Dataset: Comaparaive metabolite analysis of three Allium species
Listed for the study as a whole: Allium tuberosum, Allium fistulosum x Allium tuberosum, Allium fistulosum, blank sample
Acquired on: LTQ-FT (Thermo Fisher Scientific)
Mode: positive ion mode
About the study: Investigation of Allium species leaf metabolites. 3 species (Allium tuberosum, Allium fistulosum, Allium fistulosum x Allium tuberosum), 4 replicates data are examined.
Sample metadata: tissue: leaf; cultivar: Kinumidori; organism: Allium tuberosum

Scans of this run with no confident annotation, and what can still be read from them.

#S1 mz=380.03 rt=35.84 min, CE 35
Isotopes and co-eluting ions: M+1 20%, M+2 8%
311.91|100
Likely inorganic or metal-containing ion. (p = 0.80)

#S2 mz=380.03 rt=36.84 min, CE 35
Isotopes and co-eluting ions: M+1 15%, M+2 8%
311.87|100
Likely inorganic or metal-containing ion. This scan alone may not settle the call. (p = 0.78)

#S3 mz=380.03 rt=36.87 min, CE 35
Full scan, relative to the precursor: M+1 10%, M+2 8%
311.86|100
Likely inorganic or metal-containing ion. This scan alone may not settle the call. (p = 0.78)

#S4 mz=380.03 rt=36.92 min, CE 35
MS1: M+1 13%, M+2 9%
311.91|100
Likely inorganic or metal-containing ion. This scan alone may not settle the call. (p = 0.78)

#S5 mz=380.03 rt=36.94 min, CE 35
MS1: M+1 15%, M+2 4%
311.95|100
Likely inorganic or metal-containing ion. This scan alone may not settle the call. (p = 0.78)

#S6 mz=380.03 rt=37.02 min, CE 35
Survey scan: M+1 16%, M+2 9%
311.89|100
Likely inorganic or metal-containing ion. This scan alone may not settle the call. (p = 0.78)

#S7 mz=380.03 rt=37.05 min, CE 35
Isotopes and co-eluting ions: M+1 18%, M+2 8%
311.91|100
Likely inorganic or metal-containing ion. This scan alone may not settle the call. (p = 0.78)

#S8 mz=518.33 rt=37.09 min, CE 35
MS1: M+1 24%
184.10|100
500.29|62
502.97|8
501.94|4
A weak lead: LPC 18:3, C26H48NO7P, [M+H]+. This scan alone may not settle the call. (p = 0.66)

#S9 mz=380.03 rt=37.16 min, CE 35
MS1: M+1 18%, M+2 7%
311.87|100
Likely inorganic or metal-containing ion. This scan alone may not settle the call. (p = 0.78)

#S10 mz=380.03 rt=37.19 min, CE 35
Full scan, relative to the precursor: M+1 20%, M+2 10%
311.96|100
Likely inorganic or metal-containing ion. This scan alone may not settle the call. (p = 0.78)

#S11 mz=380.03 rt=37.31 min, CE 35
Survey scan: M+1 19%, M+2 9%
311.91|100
Likely inorganic or metal-containing ion. This scan alone may not settle the call. (p = 0.78)

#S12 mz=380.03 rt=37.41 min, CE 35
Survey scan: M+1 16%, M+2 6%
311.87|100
Likely inorganic or metal-containing ion. This scan alone may not settle the call. (p = 0.78)

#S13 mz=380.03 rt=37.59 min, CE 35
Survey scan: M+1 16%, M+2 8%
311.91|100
Likely inorganic or metal-containing ion. This scan alone may not settle the call. (p = 0.78)

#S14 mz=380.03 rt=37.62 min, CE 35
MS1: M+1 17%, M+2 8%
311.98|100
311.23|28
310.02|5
Likely inorganic or metal-containing ion. This scan alone may not settle the call. (p = 0.78)

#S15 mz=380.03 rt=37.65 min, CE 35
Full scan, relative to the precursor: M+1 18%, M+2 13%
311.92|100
Likely inorganic or metal-containing ion. This scan alone may not settle the call. (p = 0.78)

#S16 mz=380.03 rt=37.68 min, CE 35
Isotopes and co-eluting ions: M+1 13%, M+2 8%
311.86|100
Likely inorganic or metal-containing ion. This scan alone may not settle the call. (p = 0.78)
